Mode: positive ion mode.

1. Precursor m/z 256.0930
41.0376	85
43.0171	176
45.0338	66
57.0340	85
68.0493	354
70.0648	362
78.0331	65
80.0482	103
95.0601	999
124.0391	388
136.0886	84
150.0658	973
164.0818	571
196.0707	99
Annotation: Fragments with one fitting formula: 124.0391 C6H6NO2+, 95.0601 C5H7N2+, 70.0648 C4H8N+, 68.0493 C4H6N+, 45.0338 C2H5O+. Often a marker: 70.0648 (proline immonium); isomers are possible. No formula scored well. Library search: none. RT 885 s.

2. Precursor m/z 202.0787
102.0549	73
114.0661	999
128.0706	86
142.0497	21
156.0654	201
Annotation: Fragments with one fitting formula: 128.0706 C6H10NO2+, 102.0549 C4H8NO2+. No formula scored well. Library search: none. RT 870 s.

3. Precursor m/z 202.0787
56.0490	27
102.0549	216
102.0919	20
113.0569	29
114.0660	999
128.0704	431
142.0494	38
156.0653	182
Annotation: Fragments with one fitting formula: 128.0704 C6H10NO2+, 102.0549 C4H8NO2+. No formula scored well. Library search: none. RT 871 s.

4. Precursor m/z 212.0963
41.0381	479	C3H5+
42.0335	53	C2H4N+
44.0491	130	C2H6N+
45.0332	176	C2H5O+
46.0647	85	C2H8N+
57.0568	22
58.0649	999	C3H8N+ dimethyliminium
59.0488	73	C3H7O+
70.0648	48	C4H8N+
72.0804	219	C4H10N+
86.0966	21
88.0753	146	C4H10NO+
90.0913	23
123.0103	42	C3H7O3S+ loss of C4H11NO
Annotation: [M]+ of C7H18NO4S, probably C[N+](C)(CCO)CCCS(=O)(=O)[O-]. Estimated probability 0.81. RT 873 s.
Possible structures for C7H17NO4S [M]+ (probability): C[N+](C)(CCO)CCCS(=O)(=O)[O-], p=81%; none of these, p=19%

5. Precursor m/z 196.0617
43.0170	73	C2H3O+
44.9969	59	CHO2+
45.0329	99	C2H5O+
55.0172	32
59.0500	24
73.0279	484	C3H5O2+
78.0332	58	C5H4N+
80.0485	69	C5H6N+
106.0272	76
124.0393	999	C6H6NO2+ loss of C3H4O2
165.0625	23
196.0602	624	C9H10NO4+ precursor
Annotation: C9H10NO4+; most likely C9H10NO4 as [M]+. No structure assigned. Estimated probability 0.79. RT 864 s.
Possible structures for C9H10NO4 [M]+ (probability): O=C(O)CC[n+]1cccc(C(=O)O)c1 (in silico), p=17%; O=C(O)CC[n+]1ccc(C(=O)O)cc1 (in silico), p=6%; none of these, p=77%

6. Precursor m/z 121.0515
43.0284	21
52.0181	29	C3H2N+ loss of C2H3N3
67.0286	104	C3H3N2+ loss of C2H2N2
94.0398	505	C4H4N3+ loss of HCN
121.0508	999	C5H5N4+ precursor
Annotation: [M+H]+ of C5H4N4, probably Purine, c1ncc2nc[nH]c2n1. Estimated probability 0.86. RT 878 s.
Possible structures for C5H4N4 [M+H]+ (probability): Purine, c1ncc2nc[nH]c2n1, p=86%; none of these, p=14%

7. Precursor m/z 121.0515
43.0288	11
52.0179	30	C3H2N+ loss of C2H3N3
67.0292	119	C3H3N2+ loss of C2H2N2
94.0399	424	C4H4N3+ loss of HCN
121.0510	999	C5H5N4+ precursor
Annotation: [M+H]+ of C5H4N4, probably Purine, c1ncc2nc[nH]c2n1. Estimated probability 0.86. RT 908 s.
Possible structures for C5H4N4 [M+H]+ (probability): Purine, c1ncc2nc[nH]c2n1, p=86%; none of these, p=14%

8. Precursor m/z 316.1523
134.0592	352	C8H8NO+
135.0442	721	C8H7O2+
137.0593	528	C8H9O2+
180.0645	429	C9H10NO3+
181.0498	714	C9H9O4+
195.1132	327	C10H15N2O2+
198.0753	249	C9H12NO4+
212.0946	348
213.0976	707
222.0758	308	C11H12NO4+ loss of C2H10N2O2
239.1036	683
240.0867	950	C11H14NO5+ loss of C2H8N2O
257.1130	999	C11H17N2O5+ loss of C2H5NO
316.1495	995	C13H22N3O6+ precursor
Annotation: Best ion formula, uncertain: C13H22N3O6+. Estimated probability 0.54. RT 901 s.
Possible structures (probability): CC(=O)NC1C(O)C=C(C(=O)O)OC1C(N=C(C)N)C(C)O as [M+H]+, p=11%; CC(=O)NC1C(O)CC(O)(C(=O)O)OC1C(N=C(C)N)C(C)O as [M+H-H2O]+, p=5%; CC(=O)NC1C(CC(=N)N)C=C(C(=O)O)OC1CC(O)CO as [M+H]+, p=4%; none of these, p=80%

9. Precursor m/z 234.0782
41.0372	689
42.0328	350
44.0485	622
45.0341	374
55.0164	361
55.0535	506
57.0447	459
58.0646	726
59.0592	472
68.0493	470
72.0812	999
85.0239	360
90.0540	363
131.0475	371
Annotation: Ion formula C7H17NNaO4S+; adduct and structure open. This ion alone may not settle the call. RT 897 s.

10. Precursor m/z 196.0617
43.0166	252
44.9966	359	CHO2+
45.0325	340	C2H5O+
53.0380	207	C4H5+
54.0446	45
55.0182	65	C3H3O+
73.0280	158	C3H5O2+
78.0341	999	C5H4N+
79.0412	39
80.0493	650	C5H6N+
94.0395	34
106.0641	110	C7H8N+ loss of C2H2O4
107.0728	44
124.0387	333	C6H6NO2+ loss of C3H4O2
Annotation: C9H10NO4+; most likely C9H10NO4 as [M]+. No structure assigned. Estimated probability 0.81. RT 865 s.
Possible structures for C9H10NO4 [M]+ (probability): O=C(O)CC[n+]1cccc(C(=O)O)c1 (in silico), p=16%; O=C(O)CC[n+]1ccc(C(=O)O)cc1 (in silico), p=7%; none of these, p=77%

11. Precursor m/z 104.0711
45.0323	48
45.0532	26
56.0487	29
57.0335	620	C3H5O+ loss of CH5NO
58.0650	982	C3H8N+ loss of CH2O2
59.0724	46
60.0801	40	C3H10N+ loss of CO2
69.0316	39
72.0437	56	C3H6NO+ loss of CH4O
75.0430	53	C3H7O2+ loss of CH3N
77.0145	32
86.0602	999	C4H8NO+ loss of H2O
86.0955	30
104.0704	337	C4H10NO2+ precursor
Annotation: Likely 3-aminoisobutanoic acid, CC(CN)C(=O)O or a close isomer (C4H9NO2, [M+H]+). Estimated probability 0.81. RT 869 s.
Possible structures for C4H9NO2 [M+H]+ (probability): 3-aminoisobutanoic acid, CC(CN)C(=O)O, p=45%; none of these, p=55%

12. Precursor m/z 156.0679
41.0378	503	C3H5+
42.0329	60	C2H4N+
43.0174	62	C2H3O+
43.0285	291
45.0327	999	C2H5O+
55.0161	71
56.0489	634	C3H6N+
58.0654	101	C3H8N+ loss of C4H2O3
65.0380	64	C5H5+ loss of C2H5NO3
68.0486	60	C4H6N+ loss of C3H4O3
83.0361	54
94.0280	346	C5H4NO+ loss of C2H6O2
110.0704	67
112.0388	433	C5H6NO2+ loss of C2H4O
Annotation: Best ion formula, uncertain: C7H10NO3+. Estimated probability 0.80. RT 863 s.

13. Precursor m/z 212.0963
41.0381	491	C3H5+
42.0336	47	C2H4N+
44.0492	124	C2H6N+
45.0331	184	C2H5O+
46.0648	79	C2H8N+
57.0568	23
58.0649	999	C3H8N+ dimethyliminium
59.0491	59	C3H7O+
70.0646	50	C4H8N+
72.0804	237	C4H10N+
88.0755	137	C4H10NO+
123.0108	51	C3H7O3S+ loss of C4H11NO
Annotation: [M]+ of C7H18NO4S, probably C[N+](C)(CCO)CCCS(=O)(=O)[O-]. Estimated probability 0.81. RT 904 s.
Possible structures for C7H17NO4S [M]+ (probability): C[N+](C)(CCO)CCCS(=O)(=O)[O-], p=81%; none of these, p=19%

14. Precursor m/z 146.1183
43.0173	36	C2H3O+
45.0330	30	C2H5O+
60.0805	321	C3H10N+ loss of C4H6O2
82.0645	18
87.0438	489	C4H7O2+ loss of C3H9N
100.0753	48	C5H10NO+ loss of C2H6O
146.1174	999	C7H16NO2+ precursor
Annotation: [M]+ of C7H16NO2; best candidate, uncertain: Deoxycarnitine, C[N+](C)(C)CCCC(=O)O. Estimated probability 0.63. RT 882 s.
Possible structures for C7H16NO2 [M]+ (probability): Deoxycarnitine, C[N+](C)(C)CCCC(=O)O, p=63%; Acetylcholine, CC(=O)OCC[N+](C)(C)C, p=10%; none of these, p=27%

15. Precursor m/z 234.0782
44.0494	25
84.0820	34
112.0726	159	C4H11NNaO+
144.9927	999	C3H6NaO3S+ loss of C4H11NO
216.0882	21
234.0769	128	C7H17NNaO4S+ precursor
Annotation: C7H17NNaO4S+; most likely C7H17NO4S as [M+Na]+. No structure assigned. Estimated probability 0.85. RT 893 s.
Possible structures for C7H17NO4S [M+Na]+ (probability): C[N+](C)(CCO)CCCS(=O)(=O)[O-], p=49%; none of these, p=51%

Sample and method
Source: Mus musculus
Mass spectrometer: Agilent 6545 series quadrupole
Preparation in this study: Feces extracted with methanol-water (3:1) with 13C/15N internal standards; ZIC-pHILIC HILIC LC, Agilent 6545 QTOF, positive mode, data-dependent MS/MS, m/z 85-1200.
Strain: C57BL/6
Mouse group: C
Material: feces
Time: day 0
Treatment: naive, no treatment
Project: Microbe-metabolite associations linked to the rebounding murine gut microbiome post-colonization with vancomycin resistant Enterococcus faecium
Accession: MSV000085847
